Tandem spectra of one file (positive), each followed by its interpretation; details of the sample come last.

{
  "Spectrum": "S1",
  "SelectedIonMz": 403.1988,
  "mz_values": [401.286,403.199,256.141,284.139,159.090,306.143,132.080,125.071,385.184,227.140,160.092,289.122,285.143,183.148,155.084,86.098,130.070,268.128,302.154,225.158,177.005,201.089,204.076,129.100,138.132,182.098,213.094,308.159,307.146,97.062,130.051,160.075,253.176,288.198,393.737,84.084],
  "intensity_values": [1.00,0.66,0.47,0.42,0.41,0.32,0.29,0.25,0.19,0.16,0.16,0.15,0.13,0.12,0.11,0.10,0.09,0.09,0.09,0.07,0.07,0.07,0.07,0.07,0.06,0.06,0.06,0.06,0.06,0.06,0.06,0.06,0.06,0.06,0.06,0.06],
  "label": ["","C20H27N4O5+ (precursor)","C12H20N2O4+•","C16H18N3O2+","C10H11N2+","C15H20N3O4+ (C5H7NO lost)","C9H10N+","C6H9N2O+","C20H25N4O4+ (H2O lost)","C11H19N2O3+","","C18H15N3O+•","","C10H19N2O+","","","","C12H18N3O4+","","C12H21N2O2+","","","C10H10N3O2+","","","","","C15H22N3O4+ (C5H5NO lost)","","","","C10H10NO+","","","",""]
}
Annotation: Ion formula C20H27N4O5+; adduct and structure open. Estimated probability 1.00. Elutes at 1.9 min.

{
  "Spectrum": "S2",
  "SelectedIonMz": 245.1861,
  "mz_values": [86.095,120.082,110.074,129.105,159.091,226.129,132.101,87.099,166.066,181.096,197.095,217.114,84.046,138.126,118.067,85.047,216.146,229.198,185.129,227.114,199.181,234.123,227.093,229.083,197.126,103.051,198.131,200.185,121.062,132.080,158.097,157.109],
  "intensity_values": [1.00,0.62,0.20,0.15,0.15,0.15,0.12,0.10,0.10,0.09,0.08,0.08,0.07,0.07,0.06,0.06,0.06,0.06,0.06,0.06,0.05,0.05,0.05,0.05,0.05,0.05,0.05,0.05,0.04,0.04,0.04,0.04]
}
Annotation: Ion C12H25N2O3+, likely [M+H]+ of C12H24N2O3; structure open. Elutes at 1.9 min.

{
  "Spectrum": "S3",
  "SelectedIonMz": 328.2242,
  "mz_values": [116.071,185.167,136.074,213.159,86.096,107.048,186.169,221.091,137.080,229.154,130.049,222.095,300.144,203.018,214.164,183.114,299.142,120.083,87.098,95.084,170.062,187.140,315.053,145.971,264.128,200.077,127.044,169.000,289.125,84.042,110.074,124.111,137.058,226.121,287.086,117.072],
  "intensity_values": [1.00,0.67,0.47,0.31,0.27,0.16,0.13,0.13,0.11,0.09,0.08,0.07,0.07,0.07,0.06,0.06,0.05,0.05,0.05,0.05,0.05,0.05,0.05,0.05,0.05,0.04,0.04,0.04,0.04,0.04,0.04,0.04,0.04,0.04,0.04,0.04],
  "label": ["C5H10NO2+","","C8H10NO+","C11H21N2O2+","C5H12N+","C7H7O+","","","","C11H21N2O3+ (C5H9NO lost)","C5H8NO3+","","","","","","","","","","","","","","","","","","","","","","","","",""]
}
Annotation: Tentatively Ile-Val-Pro, CCC(C)C(N)C(=O)NC(C(=O)N1CCCC1C(=O)O)C(C)C or a related isomer (C16H29N3O4, [M+H]+). Estimated probability 0.52. Elutes at 1.9 min.
Chance of each structure for C16H29N3O4 [M+H]+: Val-Leu-Pro, CC(C)CC(NC(=O)C(N)C(C)C)C(=O)N1CCCC1C(=O)O 29% | Val-Ile-Pro, CCC(C)C(NC(=O)C(N)C(C)C)C(=O)N1CCCC1C(=O)O 14% | Ile-Val-Pro, CCC(C)C(N)C(=O)NC(C(=O)N1CCCC1C(=O)O)C(C)C 6% | Leu-Val-Pro, CC(C)CC(N)C(=O)NC(C(=O)N1CCCC1C(=O)O)C(C)C 5% | other 46%

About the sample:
Source given for the study: Homo sapiens
MS platform: maXis
Medium: brain heart infusion broth
Strain: Enterococcus faecalis ERV103
Extract: SPE, 100% methanol elution
Setting: anaerobic
Method: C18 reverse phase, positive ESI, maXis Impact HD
Material: culture supernatant
Title: HMP cultures full set
Repository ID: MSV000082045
